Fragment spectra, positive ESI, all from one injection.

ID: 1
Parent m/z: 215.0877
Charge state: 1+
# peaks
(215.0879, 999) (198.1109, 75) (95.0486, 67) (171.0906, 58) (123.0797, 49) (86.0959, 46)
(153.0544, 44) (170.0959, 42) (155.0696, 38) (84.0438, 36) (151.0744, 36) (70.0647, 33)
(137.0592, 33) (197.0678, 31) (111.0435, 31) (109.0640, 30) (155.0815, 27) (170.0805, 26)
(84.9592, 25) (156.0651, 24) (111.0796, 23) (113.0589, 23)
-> Low-mass fragments fit 170.0805 C8H12NO3+, 156.0651 C7H10NO3+. Retention time: 1.9 min.

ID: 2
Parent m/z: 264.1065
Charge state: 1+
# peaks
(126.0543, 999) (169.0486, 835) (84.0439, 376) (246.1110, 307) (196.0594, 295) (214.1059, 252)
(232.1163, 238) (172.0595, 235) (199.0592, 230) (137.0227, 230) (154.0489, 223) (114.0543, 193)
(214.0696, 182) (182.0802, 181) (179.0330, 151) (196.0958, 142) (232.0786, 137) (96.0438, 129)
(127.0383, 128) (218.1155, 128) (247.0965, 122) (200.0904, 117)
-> Ion C10H18NO7+, likely [M+H]+ of C10H17NO7; structure open. Retention time: 2.0 min.
Peaks: m/z 214.0696 C9H12NO5+ loss of CH6O2; m/z 200.0904 C9H14NO4+ loss of CH2O2 + H2O; m/z 199.0592 C9H11O5+ loss of CH7NO2; m/z 196.0594 C9H10NO4+ loss of CH8O3; m/z 182.0802 C9H12NO3+ loss of CH6O4; m/z 179.0330 C9H7O4+ loss of CH11NO3; m/z 172.0595 C7H10NO4+ loss of C3H8O3; m/z 169.0486 C8H9O4+ loss of C2H9NO3; m/z 154.0489 C7H8NO3+; m/z 137.0227 C7H5O3+; m/z 127.0383 C6H7O3+; m/z 126.0543 C6H8NO2+; m/z 114.0543 C5H8NO2+; m/z 96.0438 C5H6NO+; m/z 84.0439 C4H6NO+

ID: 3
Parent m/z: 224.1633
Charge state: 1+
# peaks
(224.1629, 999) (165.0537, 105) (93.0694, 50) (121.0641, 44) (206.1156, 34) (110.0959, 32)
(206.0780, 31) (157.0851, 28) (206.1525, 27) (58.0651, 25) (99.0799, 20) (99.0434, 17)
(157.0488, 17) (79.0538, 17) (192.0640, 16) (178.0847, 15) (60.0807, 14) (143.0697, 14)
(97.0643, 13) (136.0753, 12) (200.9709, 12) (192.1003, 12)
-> Ion formula probably C13H22NO2+. This scan alone may not settle the call. Retention time: 2.0 min.

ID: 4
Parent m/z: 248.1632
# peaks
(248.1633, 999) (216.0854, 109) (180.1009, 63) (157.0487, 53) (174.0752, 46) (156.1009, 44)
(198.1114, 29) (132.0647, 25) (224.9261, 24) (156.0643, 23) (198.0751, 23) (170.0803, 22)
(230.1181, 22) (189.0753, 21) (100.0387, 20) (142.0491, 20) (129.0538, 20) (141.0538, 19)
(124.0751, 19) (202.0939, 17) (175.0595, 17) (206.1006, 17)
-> Ion formula C15H22NO2+; adduct and structure open. This scan alone may not settle the call. Retention time: 2.0 min.

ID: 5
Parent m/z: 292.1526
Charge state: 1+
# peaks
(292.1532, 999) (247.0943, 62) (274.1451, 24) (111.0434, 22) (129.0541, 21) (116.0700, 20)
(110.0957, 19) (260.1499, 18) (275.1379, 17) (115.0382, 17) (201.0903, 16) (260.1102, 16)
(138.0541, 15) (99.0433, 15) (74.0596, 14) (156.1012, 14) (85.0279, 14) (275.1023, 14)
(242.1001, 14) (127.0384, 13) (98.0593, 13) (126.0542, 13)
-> Ion formula probably C16H22NO4+. Retention time: 2.0 min.
Peaks: m/z 292.1532 C16H22NO4+ (precursor); m/z 247.0943 C14H15O4+ loss of C2H7N; m/z 201.0903 C13H13O2+ loss of C3H9NO2; m/z 156.1012 C8H14NO2+; m/z 138.0541 C7H8NO2+; m/z 129.0541 C6H9O3+; m/z 127.0384 C6H7O3+; m/z 126.0542 C6H8NO2+; m/z 116.0700 C5H10NO2+; m/z 115.0382 C5H7O3+; m/z 111.0434 C6H7O2+; m/z 110.0957 C7H12N+; m/z 99.0433 C5H7O2+; m/z 98.0593 C5H8NO+; m/z 85.0279 C4H5O2+; m/z 74.0596 C3H8NO+

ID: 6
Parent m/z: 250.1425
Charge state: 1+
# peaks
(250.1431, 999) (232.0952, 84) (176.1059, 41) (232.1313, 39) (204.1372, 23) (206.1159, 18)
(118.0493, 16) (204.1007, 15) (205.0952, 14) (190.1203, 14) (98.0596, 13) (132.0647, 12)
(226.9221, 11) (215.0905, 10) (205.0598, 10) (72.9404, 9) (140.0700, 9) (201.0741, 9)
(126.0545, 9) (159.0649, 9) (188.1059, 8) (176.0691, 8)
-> Ion formula C14H20NO3+; adduct and structure open. Retention time: 2.0 min.
Peaks: m/z 250.1431 C14H20NO3+ (precursor); m/z 232.1313 C14H18NO2+ loss of H2O; m/z 206.1159 C12H16NO2+ loss of C2H4O; m/z 204.1372 C13H18NO+ loss of CH2O2; m/z 204.1007 C12H14NO2+ loss of C2H6O; m/z 188.1059 C12H14NO+ loss of C2H6O2; m/z 176.1059 C11H14NO+ loss of C3H6O2; m/z 176.0691 C10H10NO2+ loss of C4H10O; m/z 140.0700 C7H10NO2+; m/z 132.0647 C5H10NO3+; m/z 126.0545 C6H8NO2+; m/z 118.0493 C4H8NO3+; m/z 98.0596 C5H8NO+

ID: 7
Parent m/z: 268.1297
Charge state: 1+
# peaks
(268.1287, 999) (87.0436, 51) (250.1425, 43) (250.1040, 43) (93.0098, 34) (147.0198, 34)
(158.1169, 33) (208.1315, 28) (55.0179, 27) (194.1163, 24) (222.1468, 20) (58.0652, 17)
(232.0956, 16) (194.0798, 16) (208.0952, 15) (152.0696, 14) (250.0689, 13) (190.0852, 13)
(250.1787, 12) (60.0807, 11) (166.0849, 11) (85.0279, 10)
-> Low-mass fragments fit 158.1169 C8H16NO2+, 152.0696 C8H10NO2+, 87.0436 C4H7O2+, 85.0279 C4H5O2+, 60.0807 C3H10N+, 58.0652 C3H8N+, 55.0179 C3H3O+. Retention time: 2.1 min.

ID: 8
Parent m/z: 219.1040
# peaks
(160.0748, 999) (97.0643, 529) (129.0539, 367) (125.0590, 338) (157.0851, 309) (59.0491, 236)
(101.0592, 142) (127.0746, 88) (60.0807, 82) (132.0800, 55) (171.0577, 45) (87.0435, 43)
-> Ion formula probably C10H19O3S+. This spectrum alone may not be enough to confirm it. Retention time: 2.1 min.
Peaks: m/z 157.0851 C8H13O3+ loss of C2H6S; m/z 129.0539 C6H9O3+ loss of C4H10S; m/z 127.0746 C7H11O2+ loss of C3H8OS; m/z 125.0590 C7H9O2+ loss of C3H10OS; m/z 101.0592 C5H9O2+; m/z 97.0643 C6H9O+; m/z 87.0435 C4H7O2+; m/z 59.0491 C3H7O+

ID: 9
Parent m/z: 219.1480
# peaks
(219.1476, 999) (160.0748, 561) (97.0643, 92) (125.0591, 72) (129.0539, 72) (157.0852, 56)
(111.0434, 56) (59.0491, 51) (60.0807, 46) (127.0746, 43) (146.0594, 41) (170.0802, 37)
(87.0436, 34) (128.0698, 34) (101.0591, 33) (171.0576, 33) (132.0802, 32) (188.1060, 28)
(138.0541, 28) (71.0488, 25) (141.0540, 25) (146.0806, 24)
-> Ion C13H19N2O+, likely [M+H]+ of C13H18N2O; structure open. Retention time: 2.1 min.
Peaks: m/z 219.1476 C13H19N2O+ (precursor); m/z 188.1060 C12H14NO+ loss of CH5N; m/z 160.0748 C10H10NO+ loss of C3H9N; m/z 146.0594 C9H8NO+ loss of C4H11N; m/z 132.0802 C9H10N+ loss of C4H9NO; m/z 97.0643 C6H9O+; m/z 71.0488 C4H7O+; m/z 60.0807 C3H10N+; m/z 59.0491 C3H7O+

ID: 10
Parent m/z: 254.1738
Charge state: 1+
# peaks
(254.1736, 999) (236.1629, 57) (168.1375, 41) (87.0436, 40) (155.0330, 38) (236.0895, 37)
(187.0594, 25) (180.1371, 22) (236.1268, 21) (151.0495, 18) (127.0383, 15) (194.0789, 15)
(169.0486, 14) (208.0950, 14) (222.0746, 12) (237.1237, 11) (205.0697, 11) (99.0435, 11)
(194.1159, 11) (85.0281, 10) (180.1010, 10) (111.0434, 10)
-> Ion formula probably C14H24NO3+. Retention time: 2.1 min.
Peaks: m/z 254.1736 C14H24NO3+ (precursor); m/z 236.1629 C14H22NO2+ loss of H2O; m/z 194.1159 C11H16NO2+ loss of C3H8O; m/z 180.1371 C11H18NO+ loss of C3H6O2; m/z 180.1010 C10H14NO2+ loss of C4H10O; m/z 168.1375 C10H18NO+ loss of C4H6O2; m/z 127.0383 C6H7O3+; m/z 111.0434 C6H7O2+; m/z 99.0435 C5H7O2+; m/z 87.0436 C4H7O2+; m/z 85.0281 C4H5O2+

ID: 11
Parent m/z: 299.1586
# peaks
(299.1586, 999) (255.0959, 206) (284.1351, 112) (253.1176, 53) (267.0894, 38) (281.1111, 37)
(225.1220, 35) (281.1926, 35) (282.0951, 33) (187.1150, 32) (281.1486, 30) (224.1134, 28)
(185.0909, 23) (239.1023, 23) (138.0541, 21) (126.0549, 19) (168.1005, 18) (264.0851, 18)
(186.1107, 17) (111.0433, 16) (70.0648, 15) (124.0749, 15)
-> Ion C14H23N2O5+, likely [M+H]+ of C14H22N2O5; structure open. Retention time: 2.1 min.
Peaks: m/z 299.1586 C14H23N2O5+ (precursor); m/z 284.1351 C13H20N2O5+•; m/z 281.1486 C14H21N2O4+ loss of H2O; m/z 255.0959 C11H15N2O5+ loss of C3H8; m/z 253.1176 C12H17N2O4+ loss of C2H6O; m/z 225.1220 C11H17N2O3+ loss of C3H6O2; m/z 224.1134 C11H16N2O3+•; m/z 186.1107 C9H16NO3+; m/z 185.0909 C8H13N2O3+; m/z 168.1005 C9H14NO2+; m/z 138.0541 C7H8NO2+; m/z 126.0549 C6H8NO2+; m/z 124.0749 C7H10NO+; m/z 111.0433 C6H7O2+; m/z 70.0648 C4H8N+

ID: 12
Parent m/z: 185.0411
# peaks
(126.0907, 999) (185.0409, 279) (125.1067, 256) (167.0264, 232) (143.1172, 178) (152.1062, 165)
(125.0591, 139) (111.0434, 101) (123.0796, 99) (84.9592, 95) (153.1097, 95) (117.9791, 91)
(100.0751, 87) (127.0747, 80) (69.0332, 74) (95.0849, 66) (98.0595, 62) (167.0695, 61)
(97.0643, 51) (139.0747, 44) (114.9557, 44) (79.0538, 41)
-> Ion formula probably C6H10NaO5+. Some main peaks are unassigned, so the spectrum may be mixed. Retention time: 2.1 min.

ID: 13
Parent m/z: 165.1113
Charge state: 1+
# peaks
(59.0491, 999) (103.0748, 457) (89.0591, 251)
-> [M+H]+ of C7H16O4, probably Triethylene glycol monomethyl ether, COCCOCCOCCO. Class: Organooxygen compounds. Retention time: 2.2 min.
Peaks: m/z 103.0748 C5H11O2+ from *CCOCCOC; m/z 89.0591 C4H9O2+ loss of C3H8O2; m/z 59.0491 C3H7O+
Candidates for C7H16O4 [M+H]+, with the chance of each: Triethylene glycol monomethyl ether, COCCOCCOCCO: 0.74; something else: 0.26

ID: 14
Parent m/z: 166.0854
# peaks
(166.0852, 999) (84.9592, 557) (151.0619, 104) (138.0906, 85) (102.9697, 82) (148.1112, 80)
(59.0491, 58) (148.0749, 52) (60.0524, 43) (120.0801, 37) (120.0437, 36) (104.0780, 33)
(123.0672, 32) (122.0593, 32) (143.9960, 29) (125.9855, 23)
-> Ion C9H12NO2+, likely [M+H]+ of C9H11NO2; structure open. Retention time: 2.2 min.

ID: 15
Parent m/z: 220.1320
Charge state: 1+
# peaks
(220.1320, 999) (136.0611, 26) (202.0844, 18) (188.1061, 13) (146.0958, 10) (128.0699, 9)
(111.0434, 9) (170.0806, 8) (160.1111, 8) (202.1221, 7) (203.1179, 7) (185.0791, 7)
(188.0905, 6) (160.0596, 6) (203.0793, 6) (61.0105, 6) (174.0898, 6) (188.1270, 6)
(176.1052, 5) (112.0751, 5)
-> Ion formula C13H18NO2+; adduct and structure open. This scan alone may not settle the call. Retention time: 2.2 min.

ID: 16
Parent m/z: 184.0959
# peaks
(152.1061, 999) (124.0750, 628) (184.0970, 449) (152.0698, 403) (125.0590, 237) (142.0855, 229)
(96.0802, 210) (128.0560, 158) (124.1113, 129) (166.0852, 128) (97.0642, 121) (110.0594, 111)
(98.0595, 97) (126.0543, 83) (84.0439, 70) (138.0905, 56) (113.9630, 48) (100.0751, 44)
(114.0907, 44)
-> Ion formula C9H14NO3+; adduct and structure open. Retention time: 2.2 min.
Peaks: m/z 184.0970 C9H14NO3+ (precursor); m/z 166.0852 C9H12NO2+ loss of H2O; m/z 152.0698 C8H10NO2+ loss of CH4O; m/z 142.0855 C7H12NO2+ loss of C2H2O; m/z 138.0905 C8H12NO+ loss of CH2O2; m/z 126.0543 C6H8NO2+ loss of C3H6O; m/z 125.0590 C7H9O2+ loss of C2H5NO; m/z 124.0750 C7H10NO+ loss of C2H4O2; m/z 114.0907 C6H12NO+ loss of C3H2O2; m/z 110.0594 C6H8NO+ loss of C3H6O2; m/z 100.0751 C5H10NO+ loss of C4H4O2; m/z 98.0595 C5H8NO+ loss of C4H6O2; m/z 97.0642 C6H9O+ loss of C3H5NO2; m/z 96.0802 C6H10N+ loss of C3H4O3; m/z 84.0439 C4H6NO+

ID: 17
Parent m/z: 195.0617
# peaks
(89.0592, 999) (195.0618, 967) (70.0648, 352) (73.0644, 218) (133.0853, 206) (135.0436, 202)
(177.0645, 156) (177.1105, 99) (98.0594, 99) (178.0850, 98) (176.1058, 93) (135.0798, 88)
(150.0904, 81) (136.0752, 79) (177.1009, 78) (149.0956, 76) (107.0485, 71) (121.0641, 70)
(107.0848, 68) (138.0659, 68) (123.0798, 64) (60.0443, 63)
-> Low-mass fragments fit 138.0659 C6H8N3O+, 123.0798 C8H11O+, 89.0592 C4H9O2+, 73.0644 C4H9O+, 60.0443 C2H6NO+. Retention time: 2.3 min.

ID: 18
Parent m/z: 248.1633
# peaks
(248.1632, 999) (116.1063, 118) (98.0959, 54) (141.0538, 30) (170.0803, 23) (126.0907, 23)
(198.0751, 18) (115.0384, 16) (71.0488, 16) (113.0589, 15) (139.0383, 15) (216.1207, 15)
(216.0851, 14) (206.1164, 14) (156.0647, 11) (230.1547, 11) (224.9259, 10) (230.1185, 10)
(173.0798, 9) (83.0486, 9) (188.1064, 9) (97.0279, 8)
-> Ion C15H22NO2+, likely [M+H]+ of C15H21NO2; structure open. Retention time: 2.3 min.
Peaks: m/z 248.1632 C15H22NO2+ (precursor); m/z 206.1164 C12H16NO2+ loss of C3H6; m/z 188.1064 C12H14NO+ loss of C3H8O; m/z 126.0907 C7H12NO+; m/z 116.1063 C6H14NO+; m/z 113.0589 C6H9O2+; m/z 98.0959 C6H12N+; m/z 97.0279 C5H5O2+; m/z 83.0486 C5H7O+; m/z 71.0488 C4H7O+
Candidates for C15H21NO2 [M+H]+, with the chance of each: Indenolol, CC(C)NCC(O)COc1cccc2c1C=CC2: 0.12; something else: 0.88

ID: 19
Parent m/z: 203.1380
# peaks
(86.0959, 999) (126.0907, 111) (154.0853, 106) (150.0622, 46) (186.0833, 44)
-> Ion C9H19N2O3+, likely [M+H]+ of C9H18N2O3; structure open. Retention time: 2.3 min.
Peaks: m/z 154.0853 C8H12NO2+ loss of CH7NO; m/z 126.0907 C7H12NO+ loss of C2H7NO2; m/z 86.0959 C5H12N+
Candidates for C9H18N2O3 [M+H]+, with the chance of each: Leu-ala, CC(C)CC(N)C(=O)NC(C)C(=O)O: 0.21; Ala-Ile, CCC(C)C(NC(=O)C(C)N)C(=O)O: 0.20; H-ile-ala-oh, CCC(C)C(N)C(=O)NC(C)C(=O)O: 0.03; something else: 0.56

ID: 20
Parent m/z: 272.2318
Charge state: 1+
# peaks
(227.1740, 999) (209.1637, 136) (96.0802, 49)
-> Losses from the precursor: C2H7N to 227.1740. Formula candidates: C14H30N3O2+ (score 0.78, explains 83%). The first would be C14H29N3O2 as [M+H]+. Under C14H30N3O2+: main product ions: 227.1740 C12H23N2O2+, 209.1637 C12H21N2O+, 96.0802 C6H10N+. Retention time: 2.4 min.

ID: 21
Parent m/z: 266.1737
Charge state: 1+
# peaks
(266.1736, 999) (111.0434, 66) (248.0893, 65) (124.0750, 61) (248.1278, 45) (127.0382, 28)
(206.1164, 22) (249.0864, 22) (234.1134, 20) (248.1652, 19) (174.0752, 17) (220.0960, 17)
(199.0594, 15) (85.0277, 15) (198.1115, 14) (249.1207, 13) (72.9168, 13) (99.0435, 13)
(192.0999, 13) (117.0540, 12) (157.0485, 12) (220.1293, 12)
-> Ion formula C15H24NO3+; adduct and structure open. This scan alone may not settle the call. Retention time: 2.4 min.
Peaks: m/z 266.1736 C15H24NO3+ (precursor); m/z 206.1164 C12H16NO2+ loss of C3H8O; m/z 198.1115 C10H16NO3+ loss of C5H8; m/z 192.0999 C11H14NO2+ loss of C4H10O; m/z 127.0382 C6H7O3+; m/z 124.0750 C7H10NO+; m/z 117.0540 C5H9O3+; m/z 111.0434 C6H7O2+; m/z 99.0435 C5H7O2+; m/z 85.0277 C4H5O2+

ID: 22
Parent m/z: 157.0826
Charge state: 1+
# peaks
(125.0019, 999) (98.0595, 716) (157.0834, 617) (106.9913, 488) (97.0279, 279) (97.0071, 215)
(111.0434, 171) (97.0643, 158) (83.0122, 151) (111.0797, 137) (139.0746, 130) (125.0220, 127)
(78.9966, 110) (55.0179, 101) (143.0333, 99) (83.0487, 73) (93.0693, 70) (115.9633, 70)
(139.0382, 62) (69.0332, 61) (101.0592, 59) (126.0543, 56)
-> Ion formula probably C6H14NaO3+. Some main peaks are unassigned, so the spectrum may be mixed. Retention time: 2.4 min.

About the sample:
Source given for the study: environmental samples
Preparation in this study: PPL solid-phase extraction of DOM; reversed-phase LC-MS/MS, mostly positive mode, on Orbitrap instruments (Q Exactive, Q Exactive HF, LTQ Orbitrap Elite, ID-X).
Material: algae extract 5% in marine DOM
Method: laboratory 30
Extract: PPL solid-phase extraction
Study: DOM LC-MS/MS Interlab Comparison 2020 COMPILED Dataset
